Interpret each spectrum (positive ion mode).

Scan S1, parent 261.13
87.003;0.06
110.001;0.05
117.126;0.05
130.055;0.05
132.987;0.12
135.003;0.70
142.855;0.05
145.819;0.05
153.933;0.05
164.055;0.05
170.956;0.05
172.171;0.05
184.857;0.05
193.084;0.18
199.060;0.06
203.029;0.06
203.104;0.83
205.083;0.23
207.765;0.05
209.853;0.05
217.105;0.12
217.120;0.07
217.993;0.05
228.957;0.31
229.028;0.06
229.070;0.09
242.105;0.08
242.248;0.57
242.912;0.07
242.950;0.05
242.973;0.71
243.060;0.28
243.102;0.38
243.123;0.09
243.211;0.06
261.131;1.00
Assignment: Small ions: 117.126 C7H17O+. No confident formula. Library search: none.

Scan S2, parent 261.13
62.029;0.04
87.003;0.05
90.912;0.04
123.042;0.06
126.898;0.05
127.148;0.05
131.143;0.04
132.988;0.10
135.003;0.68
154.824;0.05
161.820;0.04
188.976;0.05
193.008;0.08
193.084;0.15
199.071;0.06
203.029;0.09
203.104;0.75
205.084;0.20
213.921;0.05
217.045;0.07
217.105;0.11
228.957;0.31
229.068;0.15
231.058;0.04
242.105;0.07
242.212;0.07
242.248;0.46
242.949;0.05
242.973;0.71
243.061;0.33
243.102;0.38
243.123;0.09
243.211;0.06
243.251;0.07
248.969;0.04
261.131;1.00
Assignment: Small ions: 131.143 C8H19O+, 127.148 C9H19+. No confident formula. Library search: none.

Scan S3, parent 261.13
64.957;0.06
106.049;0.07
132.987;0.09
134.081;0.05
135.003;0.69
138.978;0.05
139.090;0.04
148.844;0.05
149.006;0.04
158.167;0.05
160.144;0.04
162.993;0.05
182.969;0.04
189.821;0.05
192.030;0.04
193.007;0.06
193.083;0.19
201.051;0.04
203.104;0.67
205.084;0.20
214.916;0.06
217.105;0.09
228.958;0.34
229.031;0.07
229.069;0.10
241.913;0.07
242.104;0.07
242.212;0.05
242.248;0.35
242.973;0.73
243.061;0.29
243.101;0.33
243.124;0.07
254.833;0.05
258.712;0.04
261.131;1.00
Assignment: No confident formula. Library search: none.

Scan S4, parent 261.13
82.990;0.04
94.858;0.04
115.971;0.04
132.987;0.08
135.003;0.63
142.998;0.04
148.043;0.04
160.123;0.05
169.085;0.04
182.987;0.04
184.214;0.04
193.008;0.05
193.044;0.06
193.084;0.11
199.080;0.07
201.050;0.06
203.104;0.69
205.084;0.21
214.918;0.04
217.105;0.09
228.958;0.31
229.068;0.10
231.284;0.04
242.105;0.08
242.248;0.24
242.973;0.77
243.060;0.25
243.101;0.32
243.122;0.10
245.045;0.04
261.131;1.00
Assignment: No confident formula. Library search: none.

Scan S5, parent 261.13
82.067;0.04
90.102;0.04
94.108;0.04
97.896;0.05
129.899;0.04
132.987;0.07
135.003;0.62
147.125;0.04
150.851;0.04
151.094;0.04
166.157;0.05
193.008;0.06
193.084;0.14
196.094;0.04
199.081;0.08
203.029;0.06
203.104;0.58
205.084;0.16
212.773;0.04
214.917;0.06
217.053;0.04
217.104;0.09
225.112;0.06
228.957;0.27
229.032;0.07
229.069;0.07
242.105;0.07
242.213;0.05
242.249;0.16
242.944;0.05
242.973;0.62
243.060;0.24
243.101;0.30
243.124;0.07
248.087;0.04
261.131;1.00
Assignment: Small ions: 147.125 C5H15N4O+, 90.102 C3H12N3+. No confident formula. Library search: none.

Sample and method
MS platform: LTQ Orbitrap
Run type: standard
Material: polyphenol standard compound
Extract: 75% methanol with 0.1% formic acid
Study: MSn study of polyphenol standards
